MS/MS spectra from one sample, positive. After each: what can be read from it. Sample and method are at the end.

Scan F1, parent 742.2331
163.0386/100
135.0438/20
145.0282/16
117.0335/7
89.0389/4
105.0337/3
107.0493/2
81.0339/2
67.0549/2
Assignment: Ion formula probably C36H40NO16+. CE 27.5.
Peak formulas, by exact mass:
- m/z 163.0386 C9H7O3+
- m/z 145.0282 C9H5O2+
- m/z 135.0438 C8H7O2+
- m/z 117.0335 C8H5O+
- m/z 89.0389 C7H5+

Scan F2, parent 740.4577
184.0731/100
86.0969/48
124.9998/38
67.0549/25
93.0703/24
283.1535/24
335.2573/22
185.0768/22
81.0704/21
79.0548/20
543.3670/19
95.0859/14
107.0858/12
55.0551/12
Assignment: Fragments with one fitting formula: 107.0858 C8H11+, 95.0859 C7H11+, 93.0703 C7H9+, 86.0969 C5H12N+, 81.0704 C6H9+, 79.0548 C6H7+, 67.0549 C5H7+. No confident formula. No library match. CE 27.5.

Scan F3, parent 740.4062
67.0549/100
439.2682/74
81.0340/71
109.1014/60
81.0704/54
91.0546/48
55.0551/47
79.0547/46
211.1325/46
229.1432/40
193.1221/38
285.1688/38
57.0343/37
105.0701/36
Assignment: Candidate ion formulas, none certain: C34H62NO16+ (81% of fragment height). The first would be C34H58O16 as [M+NH4]+. If C34H62NO16+: peaks explained: 439.2682 C24H39O7+, 229.1432 C12H21O4+, 211.1325 C12H19O3+, 193.1221 C12H17O2+, 109.1014 C8H13+, 105.0701 C8H9+, 91.0546 C7H7+, 81.0704 C6H9+, 81.0340 C5H5O+, 79.0547 C6H7+, 67.0549 C5H7+, 57.0343 C3H5O+, 55.0551 C4H7+. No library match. CE 27.5.

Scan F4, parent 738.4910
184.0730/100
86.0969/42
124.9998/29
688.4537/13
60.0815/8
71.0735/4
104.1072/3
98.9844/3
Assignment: Fragments with one fitting formula: 86.0969 C5H12N+. Candidate ion formulas, none certain: C37H73NO11P+ (92% of fragment height). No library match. CE 27.5.

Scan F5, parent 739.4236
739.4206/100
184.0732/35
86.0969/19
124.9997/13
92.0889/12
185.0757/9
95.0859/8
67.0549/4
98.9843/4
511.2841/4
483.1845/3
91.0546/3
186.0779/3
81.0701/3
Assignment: Fragments with one fitting formula: 95.0859 C7H11+, 91.0546 C7H7+, 86.0969 C5H12N+, 81.0701 C6H9+, 67.0549 C5H7+. No confident formula. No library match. CE 27.5.

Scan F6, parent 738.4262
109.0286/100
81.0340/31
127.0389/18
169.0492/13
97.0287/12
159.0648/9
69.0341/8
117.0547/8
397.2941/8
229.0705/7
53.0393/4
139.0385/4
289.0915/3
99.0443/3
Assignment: Ion formula probably C35H64NO15+. CE 27.5.
Peak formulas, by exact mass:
- m/z 397.2941 C23H41O5+
- m/z 229.0705 C10H13O6+
- m/z 169.0492 C8H9O4+
- m/z 159.0648 C7H11O4+
- m/z 127.0389 C6H7O3+
- m/z 117.0547 C5H9O3+
- m/z 109.0286 C6H5O2+
- m/z 97.0287 C5H5O2+
- m/z 81.0340 C5H5O+
- m/z 69.0341 C4H5O+
Ranked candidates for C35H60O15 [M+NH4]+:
- COC(=O)CCCCCCCC=CCCCCCCC(C)OC1OC(COC(C)=O)C(O)C(O)C1OC1OC(COC(C)=O)C(O)C(O)C1O (10%)
- CC(=O)OCC1OC(CO)(OC2OC(CO)C(OC(=O)CCCC(C)C)C(OC(=O)CCCC(C)C)C2OC(=O)CCCC(C)C)C(O)C1O (6%)
- other (84%)

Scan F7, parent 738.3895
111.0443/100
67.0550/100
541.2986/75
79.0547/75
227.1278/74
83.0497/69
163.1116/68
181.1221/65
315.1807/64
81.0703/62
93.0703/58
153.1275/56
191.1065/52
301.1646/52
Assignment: Fragments with one fitting formula: 153.1275 C10H17O+, 111.0443 C6H7O2+, 93.0703 C7H9+, 83.0497 C5H7O+, 81.0703 C6H9+, 79.0547 C6H7+. No confident formula. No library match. CE 27.5.

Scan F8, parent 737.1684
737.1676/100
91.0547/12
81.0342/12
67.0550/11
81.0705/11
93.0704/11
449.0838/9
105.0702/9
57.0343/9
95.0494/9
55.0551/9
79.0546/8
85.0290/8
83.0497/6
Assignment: Fragments with one fitting formula: 105.0702 C8H9+, 95.0494 C6H7O+, 93.0704 C7H9+, 91.0547 C7H7+, 85.0290 C4H5O2+, 83.0497 C5H7O+, 81.0705 C6H9+, 81.0342 C5H5O+, 79.0546 C6H7+. Often a marker: 91.0547 (benzyl or tropylium); isomers are possible. No confident formula. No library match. CE 27.5.

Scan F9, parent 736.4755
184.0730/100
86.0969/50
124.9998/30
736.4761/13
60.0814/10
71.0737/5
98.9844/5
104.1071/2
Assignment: Fragments with one fitting formula: 86.0969 C5H12N+, 60.0814 C3H10N+. Candidate ion formulas, none certain: C37H71NO11P+ (93% of fragment height). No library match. CE 27.5.

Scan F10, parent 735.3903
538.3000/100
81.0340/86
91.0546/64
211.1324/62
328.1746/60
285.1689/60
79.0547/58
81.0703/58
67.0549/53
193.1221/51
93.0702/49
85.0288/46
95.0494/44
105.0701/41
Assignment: Fragments with one fitting formula: 105.0701 C8H9+, 95.0494 C6H7O+, 93.0702 C7H9+, 91.0546 C7H7+, 85.0288 C4H5O2+, 81.0703 C6H9+, 81.0340 C5H5O+, 79.0547 C6H7+, 67.0549 C5H7+. Often a marker: 91.0546 (benzyl or tropylium); isomers are possible. Candidate ion formulas, none certain: C34H59N2O15+ (92% of fragment height). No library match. CE 27.5.

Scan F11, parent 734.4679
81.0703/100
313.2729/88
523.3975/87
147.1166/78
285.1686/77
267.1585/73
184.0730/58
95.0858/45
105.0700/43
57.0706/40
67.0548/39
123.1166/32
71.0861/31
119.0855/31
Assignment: Fragments with one fitting formula: 147.1166 C11H15+, 123.1166 C9H15+, 119.0855 C9H11+, 105.0700 C8H9+, 95.0858 C7H11+, 81.0703 C6H9+, 71.0861 C5H11+, 67.0548 C5H7+. No confident formula. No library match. CE 27.5.

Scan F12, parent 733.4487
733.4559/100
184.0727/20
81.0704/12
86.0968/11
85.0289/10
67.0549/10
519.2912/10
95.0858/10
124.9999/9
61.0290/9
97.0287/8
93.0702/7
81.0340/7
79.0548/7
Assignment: Fragments with one fitting formula: 97.0287 C5H5O2+, 95.0858 C7H11+, 93.0702 C7H9+, 86.0968 C5H12N+, 85.0289 C4H5O2+, 81.0704 C6H9+, 81.0340 C5H5O+, 79.0548 C6H7+, 67.0549 C5H7+, 61.0290 C2H5O2+. No confident formula. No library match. CE 27.5.

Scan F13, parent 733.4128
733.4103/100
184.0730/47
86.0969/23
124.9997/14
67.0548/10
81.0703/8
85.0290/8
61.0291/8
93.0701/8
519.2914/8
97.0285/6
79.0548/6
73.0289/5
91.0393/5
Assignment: Fragments with one fitting formula: 97.0285 C5H5O2+, 93.0701 C7H9+, 91.0393 C3H7O3+, 86.0969 C5H12N+, 85.0290 C4H5O2+, 81.0703 C6H9+, 79.0548 C6H7+, 73.0289 C3H5O2+, 67.0548 C5H7+. No confident formula. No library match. CE 27.5.

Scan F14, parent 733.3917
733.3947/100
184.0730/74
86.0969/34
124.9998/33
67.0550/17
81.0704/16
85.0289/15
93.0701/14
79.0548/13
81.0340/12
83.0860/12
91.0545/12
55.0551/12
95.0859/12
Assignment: Fragments with one fitting formula: 95.0859 C7H11+, 93.0701 C7H9+, 91.0545 C7H7+, 86.0969 C5H12N+, 85.0289 C4H5O2+, 83.0860 C6H11+, 81.0704 C6H9+, 81.0340 C5H5O+, 79.0548 C6H7+. Often a marker: 91.0545 (benzyl or tropylium); isomers are possible. No confident formula. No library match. CE 27.5.

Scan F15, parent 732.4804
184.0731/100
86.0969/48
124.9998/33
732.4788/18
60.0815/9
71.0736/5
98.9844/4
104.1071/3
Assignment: Candidate ion formulas, none certain: C38H71NO10P+ (91% of fragment height). The first would be C38H70NO10P as [M+H]+. If C38H71NO10P+: peaks explained: 184.0731 C5H15NO4P+, 124.9998 C2H6O4P+, 86.0969 C5H12N+, 60.0815 C3H10N+. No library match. CE 27.5.

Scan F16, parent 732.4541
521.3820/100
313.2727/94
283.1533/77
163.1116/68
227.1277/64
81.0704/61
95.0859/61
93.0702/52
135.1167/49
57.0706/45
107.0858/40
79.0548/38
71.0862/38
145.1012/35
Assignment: Fragments with one fitting formula: 163.1116 C11H15O+, 145.1012 C11H13+, 135.1167 C10H15+, 107.0858 C8H11+, 95.0859 C7H11+, 93.0702 C7H9+, 81.0704 C6H9+, 79.0548 C6H7+, 71.0862 C5H11+. No confident formula. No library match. CE 27.5.

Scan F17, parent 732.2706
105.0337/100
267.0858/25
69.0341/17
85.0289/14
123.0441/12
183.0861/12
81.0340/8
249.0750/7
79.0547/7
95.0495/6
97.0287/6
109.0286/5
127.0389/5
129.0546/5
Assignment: C32H46NO18+; most likely C32H42O18 as [M+NH4]+. No structure assigned. CE 27.5.
Peak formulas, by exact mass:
- m/z 267.0858 C13H15O6+
- m/z 183.0861 C6H15O6+
- m/z 129.0546 C6H9O3+
- m/z 127.0389 C6H7O3+
- m/z 123.0441 C7H7O2+
- m/z 109.0286 C6H5O2+
- m/z 105.0337 C7H5O+
- m/z 97.0287 C5H5O2+
- m/z 95.0495 C6H7O+
- m/z 85.0289 C4H5O2+
- m/z 81.0340 C5H5O+
- m/z 79.0547 C6H7+
- m/z 69.0341 C4H5O+

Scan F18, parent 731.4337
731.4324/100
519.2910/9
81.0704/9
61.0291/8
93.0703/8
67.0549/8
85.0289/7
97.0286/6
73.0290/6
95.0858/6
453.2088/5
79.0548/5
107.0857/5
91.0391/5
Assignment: C39H64NaO11+; most likely C39H64O11 as [M+Na]+. No structure assigned. CE 27.5.
Peak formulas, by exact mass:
- m/z 731.4324 C39H64NaO11+ precursor
- m/z 453.2088 C21H34NaO9+
- m/z 107.0857 C8H11+
- m/z 97.0286 C5H5O2+
- m/z 95.0858 C7H11+
- m/z 93.0703 C7H9+
- m/z 91.0391 C3H7O3+
- m/z 85.0289 C4H5O2+
- m/z 81.0704 C6H9+
- m/z 79.0548 C6H7+
- m/z 73.0290 C3H5O2+
- m/z 67.0549 C5H7+
- m/z 61.0291 C2H5O2+

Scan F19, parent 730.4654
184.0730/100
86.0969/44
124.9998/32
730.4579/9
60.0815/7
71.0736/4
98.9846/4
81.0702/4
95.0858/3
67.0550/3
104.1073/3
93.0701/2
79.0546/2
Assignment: Probably PC 30:4;O2, C38H69NO10P, as [M]+. CE 27.5.
Peak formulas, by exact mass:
- m/z 730.4579 C38H69NO10P+ precursor
- m/z 184.0730 C5H15NO4P+
- m/z 124.9998 C2H6O4P+
- m/z 98.9846 H4O4P+
- m/z 86.0969 C5H12N+
- m/z 60.0815 C3H10N+

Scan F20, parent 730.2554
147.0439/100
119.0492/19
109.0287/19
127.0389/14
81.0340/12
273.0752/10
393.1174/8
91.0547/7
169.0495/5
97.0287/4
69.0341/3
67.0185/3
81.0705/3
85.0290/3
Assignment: Tentatively Prunose i, CC(=O)OCC1OC(COC2(COC(C)=O)OC(COC(=O)C=Cc3ccc(O)cc3)C(OC(C)=O)C2O)C(O)C(OC(C)=O)C1OC(C)=O or a related isomer (C32H40O18, [M+NH4]+). CE 27.5.
Peak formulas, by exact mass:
- m/z 393.1174 C19H21O9+
- m/z 273.0752 C15H13O5+
- m/z 169.0495 C8H9O4+
- m/z 147.0439 C9H7O2+
- m/z 127.0389 C6H7O3+
- m/z 119.0492 C8H7O+
- m/z 109.0287 C6H5O2+
- m/z 97.0287 C5H5O2+
- m/z 91.0547 C7H7+
- m/z 81.0340 C5H5O+

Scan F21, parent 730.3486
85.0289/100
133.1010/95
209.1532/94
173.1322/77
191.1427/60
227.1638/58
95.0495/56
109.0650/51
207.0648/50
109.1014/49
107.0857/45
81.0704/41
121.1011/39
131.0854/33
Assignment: Candidate ion formulas, none certain: C31H56NO18+ (100% of fragment height). If C31H56NO18+: peaks explained: 227.1638 C13H23O3+, 209.1532 C13H21O2+, 207.0648 C11H11O4+, 191.1427 C13H19O+, 173.1322 C13H17+, 133.1010 C10H13+, 131.0854 C10H11+, 121.1011 C9H13+, 109.1014 C8H13+, 109.0650 C7H9O+, 107.0857 C8H11+, 95.0495 C6H7O+, 85.0289 C4H5O2+, 81.0704 C6H9+. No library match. CE 27.5.

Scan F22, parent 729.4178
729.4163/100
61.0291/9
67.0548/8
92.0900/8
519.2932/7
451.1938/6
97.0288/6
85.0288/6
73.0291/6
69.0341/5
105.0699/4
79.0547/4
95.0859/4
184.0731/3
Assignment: Fragments with one fitting formula: 105.0699 C8H9+, 97.0288 C5H5O2+, 95.0859 C7H11+, 85.0288 C4H5O2+, 79.0547 C6H7+, 73.0291 C3H5O2+, 69.0341 C4H5O+, 67.0548 C5H7+, 61.0291 C2H5O2+. No confident formula. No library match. CE 27.5.

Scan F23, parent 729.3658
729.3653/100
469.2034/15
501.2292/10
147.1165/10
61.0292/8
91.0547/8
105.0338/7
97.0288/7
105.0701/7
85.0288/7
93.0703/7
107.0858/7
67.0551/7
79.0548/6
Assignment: Fragments with one fitting formula: 147.1165 C11H15+, 107.0858 C8H11+, 105.0701 C8H9+, 97.0288 C5H5O2+, 93.0703 C7H9+, 91.0547 C7H7+, 85.0288 C4H5O2+, 79.0548 C6H7+. Often a marker: 91.0547 (benzyl or tropylium); isomers are possible. Candidate ion formulas, none certain: C43H53O10+ (81% of fragment height). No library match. CE 27.5.

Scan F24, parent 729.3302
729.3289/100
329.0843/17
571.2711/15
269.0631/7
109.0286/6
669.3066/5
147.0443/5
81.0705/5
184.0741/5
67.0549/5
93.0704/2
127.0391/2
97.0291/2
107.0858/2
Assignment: Fragments with one fitting formula: 127.0391 C6H7O3+, 109.0286 C6H5O2+, 107.0858 C8H11+, 97.0291 C5H5O2+, 93.0704 C7H9+, 81.0705 C6H9+, 67.0549 C5H7+. No confident formula. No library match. CE 27.5.

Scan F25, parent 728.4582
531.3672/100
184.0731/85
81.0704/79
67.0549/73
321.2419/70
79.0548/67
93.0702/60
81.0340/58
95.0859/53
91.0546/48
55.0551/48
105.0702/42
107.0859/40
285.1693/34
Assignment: Fragments with one fitting formula: 107.0859 C8H11+, 105.0702 C8H9+, 95.0859 C7H11+, 93.0702 C7H9+, 91.0546 C7H7+, 81.0704 C6H9+, 81.0340 C5H5O+, 79.0548 C6H7+, 67.0549 C5H7+. Often a marker: 91.0546 (benzyl or tropylium); isomers are possible. No confident formula. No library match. CE 27.5.

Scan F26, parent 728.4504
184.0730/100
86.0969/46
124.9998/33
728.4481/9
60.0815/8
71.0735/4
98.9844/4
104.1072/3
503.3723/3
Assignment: A weak lead: PS 32:4, C38H66NO10P, [M+H]+. CE 27.5.
Peak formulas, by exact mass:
- m/z 728.4481 C38H67NO10P+ precursor
- m/z 184.0730 C5H15NO4P+
- m/z 124.9998 C2H6O4P+
- m/z 98.9844 H4O4P+
- m/z 86.0969 C5H12N+
- m/z 60.0815 C3H10N+

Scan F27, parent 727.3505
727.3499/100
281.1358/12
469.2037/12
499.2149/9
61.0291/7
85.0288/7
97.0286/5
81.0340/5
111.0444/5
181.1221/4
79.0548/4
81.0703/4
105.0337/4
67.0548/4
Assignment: Fragments with one fitting formula: 111.0444 C6H7O2+, 97.0286 C5H5O2+, 85.0288 C4H5O2+, 81.0703 C6H9+, 81.0340 C5H5O+, 79.0548 C6H7+, 67.0548 C5H7+. Candidate ion formulas, none certain: C34H56NaO15+ (90% of fragment height). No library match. CE 27.5.

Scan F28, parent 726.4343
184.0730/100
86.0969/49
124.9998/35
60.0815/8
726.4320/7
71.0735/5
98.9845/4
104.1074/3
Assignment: Fragments with one fitting formula: 86.0969 C5H12N+. Candidate ion formulas, none certain: C38H65NO10P+ (87% of fragment height); C43H61NNaO7+ (91% of fragment height). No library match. CE 27.5.

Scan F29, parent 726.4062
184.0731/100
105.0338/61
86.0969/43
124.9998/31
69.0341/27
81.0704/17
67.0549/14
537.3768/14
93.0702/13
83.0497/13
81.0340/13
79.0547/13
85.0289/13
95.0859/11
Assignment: Fragments with one fitting formula: 95.0859 C7H11+, 93.0702 C7H9+, 86.0969 C5H12N+, 85.0289 C4H5O2+, 83.0497 C5H7O+, 81.0704 C6H9+, 81.0340 C5H5O+, 79.0547 C6H7+, 69.0341 C4H5O+, 67.0549 C5H7+. No confident formula. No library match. CE 27.5.

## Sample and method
Study organism: Prunus persica
Acquired on: Q Exactive
Data set: Reference metabolome of Prunus persica, several tissues, redundant spectra removed
